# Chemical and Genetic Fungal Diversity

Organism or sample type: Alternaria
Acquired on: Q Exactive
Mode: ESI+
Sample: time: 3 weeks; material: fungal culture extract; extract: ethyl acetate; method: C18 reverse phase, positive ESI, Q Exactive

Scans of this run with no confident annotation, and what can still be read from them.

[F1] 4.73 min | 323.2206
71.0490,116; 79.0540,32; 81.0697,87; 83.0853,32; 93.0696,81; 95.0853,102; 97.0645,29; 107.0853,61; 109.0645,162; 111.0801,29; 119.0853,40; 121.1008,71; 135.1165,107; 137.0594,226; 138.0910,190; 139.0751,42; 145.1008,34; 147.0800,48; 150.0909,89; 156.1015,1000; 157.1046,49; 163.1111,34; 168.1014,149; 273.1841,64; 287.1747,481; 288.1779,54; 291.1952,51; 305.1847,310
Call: Best ion formula, uncertain: C19H31O4+. Some main peaks are unassigned, so the spectrum may be mixed.

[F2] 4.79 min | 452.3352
74.0962,1000; 75.0996,27; 79.0540,49 C6H7+; 95.0489,24; 107.0488,49 C7H7O+; 107.0852,56 C8H11+; 109.1008,23; 119.0852,20; 121.1009,27; 123.0436,35; 135.0801,39; 155.0699,32; 179.1061,21; 187.1477,26; 189.1632,51 C14H21+; 311.1997,27; 343.2253,112; 361.2361,144; 362.2400,23; 379.2467,36
Call: Best ion formula, uncertain: C26H46NO5+. The call may need more than this one scan.

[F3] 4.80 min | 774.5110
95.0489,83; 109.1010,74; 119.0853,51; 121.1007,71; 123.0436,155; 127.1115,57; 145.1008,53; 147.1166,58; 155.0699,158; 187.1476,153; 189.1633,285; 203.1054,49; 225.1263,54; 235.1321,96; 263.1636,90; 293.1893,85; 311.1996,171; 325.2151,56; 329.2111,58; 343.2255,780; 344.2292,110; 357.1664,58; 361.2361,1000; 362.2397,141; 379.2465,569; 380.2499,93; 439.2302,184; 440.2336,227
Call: Fragments with one fitting formula: 155.0699 C8H11O3+, 147.1166 C11H15+, 145.1008 C11H13+, 127.1115 C8H15O+, 123.0436 C7H7O2+, 119.0853 C9H11+, 109.1010 C8H13+, 95.0489 C6H7O+. No formula scored well. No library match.

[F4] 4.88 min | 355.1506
81.0697,21 C6H9+; 95.0853,18; 105.0696,15; 107.0853,14; 109.1010,13; 112.0390,13; 119.0852,12; 121.1010,12; 126.0183,19; 159.1167,18; 166.0858,26; 173.1320,22 C13H17+; 177.0518,449 C8H10NaO3+; 178.0553,20; 187.1478,12; 201.0882,502 C11H14NaO2+; 202.0917,36; 213.1631,15; 218.0784,17; 227.1790,19; 253.9979,44; 272.0088,25; 309.1826,11; 326.2104,26; 328.0707,45; 336.1942,12; 337.2357,13; 355.1505,1000 C19H24NaO5+ (precursor)
Call: Ion C19H24NaO5+, likely [M+Na]+ of C19H24O5; structure open.

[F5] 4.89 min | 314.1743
56.0496,57 C3H6N+; 81.0697,159 C6H9+; 95.0853,79 C7H11+; 105.0696,101 C8H9+; 107.0853,200 C8H11+; 121.1009,87; 126.0546,294 C6H8NO2+; 133.1009,138 C10H13+; 135.1165,156 C10H15+; 138.0546,261 C7H8NO2+; 145.1009,92 C11H13+; 147.1165,220 C11H15+; 149.1320,109 C11H17+; 152.0702,132 C8H10NO2+; 159.1164,106 C12H15+; 161.1320,123 C12H17+; 163.1476,593 C12H19+; 170.0443,1000; 180.0650,111 C9H10NO3+; 182.0809,70 C9H12NO3+; 192.1013,58 C11H14NO2+; 204.1015,96 C12H14NO2+; 206.1172,69 C12H16NO2+; 250.2522,59; 286.1793,976 C18H24NO2+ (loss of CO); 287.1826,104; 296.1635,314 C19H22NO2+ (loss of H2O); 314.1742,537 C19H24NO3+ (precursor)
Call: Ion formula C19H24NO3+; adduct and structure open.

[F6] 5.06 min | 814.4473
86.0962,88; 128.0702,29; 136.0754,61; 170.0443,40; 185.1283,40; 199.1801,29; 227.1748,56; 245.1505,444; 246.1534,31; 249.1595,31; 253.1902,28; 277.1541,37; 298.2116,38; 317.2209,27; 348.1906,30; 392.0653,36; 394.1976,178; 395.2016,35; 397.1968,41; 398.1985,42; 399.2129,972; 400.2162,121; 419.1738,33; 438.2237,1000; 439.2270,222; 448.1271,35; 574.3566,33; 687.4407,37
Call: Fragments with one fitting formula: 136.0754 C8H10NO+, 86.0962 C5H12N+. No formula scored well. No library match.

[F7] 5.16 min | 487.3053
85.0647,58 C5H9O+; 113.0594,57 C6H9O2+; 123.0802,127 C8H11O+; 145.1009,71 C11H13+; 149.1321,71 C11H17+; 161.0957,63 C11H13O+; 201.1633,159 C15H21+; 203.1426,128 C14H19O+; 219.1738,334 C15H23O+; 229.1581,95 C16H21O+; 267.1733,58 C19H23O+; 295.2047,144 C21H27O+; 313.2152,900 C21H29O2+; 314.2187,104; 334.0078,139; 341.2100,399 C22H29O3+; 343.0204,67; 359.2208,84 C22H31O4+; 390.0702,701; 391.0729,88; 391.2619,271 C27H35O2+ (loss of C2H8O4); 409.2724,1000 C27H37O3+ (loss of C2H6O3); 410.2761,157; 427.2828,176 C27H39O4+ (loss of C2H4O2); 446.1324,437; 447.1362,77; 469.2829,339; 487.3016,367 C29H43O6+ (precursor)
Call: Ion C29H43O6+, likely [M+H]+ of C29H42O6; structure open.

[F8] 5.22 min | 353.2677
67.0542,658 C5H7+; 79.0540,191 C6H7+; 81.0697,879 C6H9+; 93.0697,344 C7H9+; 95.0853,769 C7H11+; 105.0696,292 C8H9+; 107.0852,290 C8H11+; 109.1009,410 C8H13+; 121.1009,319; 123.1164,262 C9H15+; 135.1164,286 C10H15+; 149.1321,225 C11H17+; 156.1016,257; 161.1321,219 C12H17+; 162.0545,536; 163.0580,322; 168.1014,182; 173.1320,183 C13H17+; 243.2100,233 C18H27+; 250.1795,243; 261.2206,703 C18H29O+ (loss of C3H8O3); 282.1844,339; 283.1878,1000; 294.2054,823; 297.2032,368; 325.1979,338; 335.2571,172 C21H35O3+ (loss of H2O); 353.2681,298 C21H37O4+ (precursor)
Call: Ion formula C21H37O4+; adduct and structure open.

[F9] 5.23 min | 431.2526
81.0698,133 C6H9+; 105.0696,364 C8H9+; 121.0645,287 C8H9O+; 161.1322,661 C12H17+; 162.0545,311 C9H8NO2+; 164.0701,486 C9H10NO2+; 179.1064,163 C11H15O2+; 190.0858,540 C11H12NO2+; 208.0963,494 C11H14NO3+; 214.1068,218 C10H16NO4+; 215.1789,501 C16H23+; 225.1633,141 C17H21+; 253.1941,140 C19H25+; 271.2051,188 C19H27O+; 282.1845,610 C19H24NO+; 284.1638,177 C18H22NO2+; 296.2004,227 C20H26NO+; 313.1791,293 C20H25O3+; 317.2466,144 C21H33O2+; 324.1949,1000 C21H26NO2+; 352.1896,474 C22H26NO3+ (loss of C2H9NO2); 370.1998,145 C22H28NO4+ (loss of C2H7NO); 388.2099,148 C22H30NO5+ (loss of C2H5N); 396.2162,279 C24H30NO4+ (loss of H2O + NH3); 412.2896,424; 413.3033,902; 414.2265,408 C24H32NO5+ (loss of NH3); 414.3071,160
Call: Ion C24H35N2O5+, likely [M+NH4]+ of C24H31NO5; structure open.

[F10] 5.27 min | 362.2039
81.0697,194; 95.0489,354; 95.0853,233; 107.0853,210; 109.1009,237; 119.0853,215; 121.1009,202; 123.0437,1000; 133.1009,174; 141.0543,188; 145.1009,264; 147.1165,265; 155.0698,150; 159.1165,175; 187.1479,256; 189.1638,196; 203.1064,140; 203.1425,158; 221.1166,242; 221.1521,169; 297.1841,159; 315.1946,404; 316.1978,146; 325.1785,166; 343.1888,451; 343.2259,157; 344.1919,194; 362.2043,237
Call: Best ion formula, uncertain: C21H29O5+. The selected precursor is its M+1 isotope peak.

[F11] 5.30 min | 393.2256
81.0697,283 C6H9+; 95.0490,315 C6H7O+; 95.0853,376 C7H11+; 101.0595,452 C5H9O2+; 107.0852,336 C8H11+; 109.1010,555 C8H13+; 119.0853,372 C9H11+; 121.1008,260; 123.0437,356 C7H7O2+; 129.0543,326 C6H9O3+; 133.1009,260 C10H13+; 145.1008,368 C11H13+; 147.1165,398 C11H15+; 149.0229,554 C8H5O3+; 159.1164,352 C12H15+; 187.1478,380 C14H19+; 203.1424,264 C14H19O+; 221.1527,362 C14H21O2+; 297.1835,291 C20H25O2+ (loss of C2H8O4); 325.1788,316 C21H25O3+ (loss of CH8O3); 329.2107,402 C21H29O3+ (loss of CH2O2 + H2O); 336.0008,391; 337.0056,1000; 346.0190,648; 357.2051,397 C22H29O4+ (loss of 2 H2O); 375.0577,276; 375.2164,718 C22H31O5+ (loss of H2O); 393.2245,380 C22H33O6+ (precursor)
Call: Ion C22H33O6+, likely [M+H]+ of C22H32O6; structure open.
Chance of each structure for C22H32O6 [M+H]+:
- Epoxyphomalin C, C=C1C(O)C(O)C2(CC3C(C)=CCC4C(C)(C(=O)O)CCCC34C)OC2C1O: 0.15
- something else: 0.85

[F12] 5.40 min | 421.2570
81.0696,117 C6H9+; 95.0489,405 C6H7O+; 95.0853,116 C7H11+; 105.0696,98 C8H9+; 107.0853,135 C8H11+; 109.1009,588 C8H13+; 119.0852,210 C9H11+; 121.1008,163; 123.0436,494 C7H7O2+; 125.0593,128 C7H9O2+; 133.1008,210 C10H13+; 145.1007,191 C11H13+; 147.1163,237 C11H15+; 155.0698,395 C8H11O3+; 187.1476,281 C14H19+; 189.1632,489 C14H21+; 192.0261,143; 201.1631,110 C15H21+; 203.1061,101 C13H15O2+; 235.1318,202 C14H19O3+; 261.1477,149 C16H21O3+; 287.1633,100 C18H23O3+; 293.1891,229 C21H25O+; 311.1994,272 C21H27O2+; 325.2150,157 C22H29O2+ (loss of C2H8O4); 343.2254,1000 C22H31O3+ (loss of C2H6O3); 344.2288,167; 361.2360,177 C22H33O4+ (loss of C2H4O2)
Call: Ion C24H37O6+, likely [M+H]+ of C24H36O6; structure open.

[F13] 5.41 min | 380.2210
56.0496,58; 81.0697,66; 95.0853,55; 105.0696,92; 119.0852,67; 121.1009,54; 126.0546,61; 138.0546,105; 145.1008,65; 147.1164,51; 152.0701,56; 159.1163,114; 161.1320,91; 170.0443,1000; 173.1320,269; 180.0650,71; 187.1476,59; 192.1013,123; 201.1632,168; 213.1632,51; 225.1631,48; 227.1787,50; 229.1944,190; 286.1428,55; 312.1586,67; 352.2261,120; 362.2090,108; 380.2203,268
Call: Ion formula C24H30NO3+; adduct and structure open. Another ion of the same compound would help confirm this.

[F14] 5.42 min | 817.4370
192.0262,208 C7H7NNaO4+; 245.1505,32; 269.1869,44 C17H26NaO+; 383.1814,24; 385.1973,112; 402.2027,73 C24H29NNaO3+; 419.1729,27; 420.2133,1000 C24H31NNaO4+; 421.2165,142; 456.2343,35
Call: Best ion formula, uncertain: C48H62N2NaO8+. Another ion of the same compound would help confirm this.

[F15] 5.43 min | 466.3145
81.0697,163 C6H9+; 95.0489,181 C6H7O+; 95.0853,141 C7H11+; 99.0802,113 C6H11O+; 107.0854,106 C8H11+; 109.1009,506 C8H13+; 119.0853,152 C9H11+; 121.1009,113; 123.0437,232 C7H7O2+; 133.1011,116 C10H13+; 145.1009,133 C11H13+; 147.1165,170 C11H15+; 155.0699,207 C8H11O3+; 187.1477,165 C14H19+; 189.1633,231 C14H21+; 203.1064,105 C13H15O2+; 223.1111,103 C16H15O+; 293.1884,214; 311.1994,208; 325.2151,129; 343.2256,1000; 344.2292,163; 361.2362,215 C22H33O4+; 403.2477,173 C24H35O5+ (loss of C2H9NO); 421.2577,630 C24H37O6+ (loss of C2H7N); 422.1893,111; 422.2580,113; 426.2241,121
Call: Best ion formula, uncertain: C26H44NO6+.
